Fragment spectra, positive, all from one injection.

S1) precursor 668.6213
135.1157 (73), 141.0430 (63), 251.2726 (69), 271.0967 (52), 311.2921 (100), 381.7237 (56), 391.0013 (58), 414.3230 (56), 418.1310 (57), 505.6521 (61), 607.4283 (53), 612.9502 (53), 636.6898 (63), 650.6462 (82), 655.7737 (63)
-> Ion formula probably C41H82NO5+. This scan alone may not settle the call. RT = 4333 s

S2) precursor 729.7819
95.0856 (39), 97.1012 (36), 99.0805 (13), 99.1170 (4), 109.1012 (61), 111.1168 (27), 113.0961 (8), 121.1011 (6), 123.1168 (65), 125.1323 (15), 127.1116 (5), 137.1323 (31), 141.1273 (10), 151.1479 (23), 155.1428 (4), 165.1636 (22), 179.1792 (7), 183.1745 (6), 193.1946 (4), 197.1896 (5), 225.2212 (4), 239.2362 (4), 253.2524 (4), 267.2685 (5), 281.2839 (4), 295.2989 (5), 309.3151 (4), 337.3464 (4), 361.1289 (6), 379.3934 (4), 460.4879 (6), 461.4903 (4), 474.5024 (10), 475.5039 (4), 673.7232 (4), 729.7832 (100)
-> Ranked ion formulas (unconfirmed): C51H101O+, score 0.60. If right, neutral C51H100O, [M+H]+. Under C51H101O+: peaks explained: 673.7232 C47H93O+, 379.3934 C26H51O+, 337.3464 C23H45O+, 309.3151 C21H41O+, 295.2989 C20H39O+, 281.2839 C19H37O+, 267.2685 C18H35O+, 253.2524 C17H33O+, 239.2362 C16H31O+, 225.2212 C15H29O+, 197.1896 C13H25O+, 193.1946 C14H25+, 183.1745 C12H23O+, 179.1792 C13H23+, 165.1636 C12H21+, 155.1428 C10H19O+, 151.1479 C11H19+, 141.1273 C9H17O+, 137.1323 C10H17+, 127.1116 C8H15O+, 125.1323 C9H17+, 123.1168 C9H15+, 121.1011 C9H13+, 113.0961 C7H13O+, 111.1168 C8H15+, 109.1012 C8H13+, 99.1170 C7H15+, 99.0805 C6H11O+, 97.1012 C7H13+, 95.0856 C7H11+. RT = 4336 s

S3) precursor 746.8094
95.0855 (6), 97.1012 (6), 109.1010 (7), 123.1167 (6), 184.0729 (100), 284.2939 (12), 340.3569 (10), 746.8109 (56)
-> Small ions: 123.1167 C9H15+, 109.1010 C8H13+, 97.1012 C7H13+, 95.0855 C7H11+. RT = 4341 s

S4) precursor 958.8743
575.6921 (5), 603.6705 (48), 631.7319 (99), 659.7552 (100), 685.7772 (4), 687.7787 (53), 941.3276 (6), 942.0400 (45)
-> The ion is C61H116NO6+. This scan alone may not settle the call. RT = 4342 s

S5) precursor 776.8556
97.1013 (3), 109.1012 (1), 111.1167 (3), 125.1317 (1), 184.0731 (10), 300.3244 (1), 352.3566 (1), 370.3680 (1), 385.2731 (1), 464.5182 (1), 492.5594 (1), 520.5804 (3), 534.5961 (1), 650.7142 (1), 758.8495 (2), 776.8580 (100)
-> Small ions: 125.1317 C9H17+, 111.1167 C8H15+, 109.1012 C8H13+, 97.1013 C7H13+. RT = 4347 s

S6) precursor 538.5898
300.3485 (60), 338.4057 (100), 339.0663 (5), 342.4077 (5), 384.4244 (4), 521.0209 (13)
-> The ion is C36H76NO+. This scan alone may not settle the call. Much of the strong signal is not assigned to this ion. RT = 4348 s

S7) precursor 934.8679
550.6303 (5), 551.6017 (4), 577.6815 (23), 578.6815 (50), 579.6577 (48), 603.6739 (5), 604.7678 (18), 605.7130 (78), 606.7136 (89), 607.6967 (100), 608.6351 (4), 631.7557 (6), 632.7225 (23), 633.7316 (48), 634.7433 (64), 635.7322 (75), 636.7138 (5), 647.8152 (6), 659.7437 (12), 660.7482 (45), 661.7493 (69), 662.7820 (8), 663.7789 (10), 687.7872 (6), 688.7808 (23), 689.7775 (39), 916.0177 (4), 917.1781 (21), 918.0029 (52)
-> Ion formula probably C59H114NO6+. The selected precursor is its M+2 isotope peak. RT = 4349 s

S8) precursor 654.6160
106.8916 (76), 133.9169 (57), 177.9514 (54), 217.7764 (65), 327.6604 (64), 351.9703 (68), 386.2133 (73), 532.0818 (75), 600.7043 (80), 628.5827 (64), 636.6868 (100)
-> Ion formula probably C44H80NO2+. This scan alone may not settle the call. RT = 4352 s

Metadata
Organism or sample type: Homo sapiens
Acquired on: LTQ Orbitrap Velos
This injection: time: 36 h; treatment: mock infection (control); material: primary lung fibroblasts; method: lipidomics LC-MS/MS, HSST3 column, positive mode
Title: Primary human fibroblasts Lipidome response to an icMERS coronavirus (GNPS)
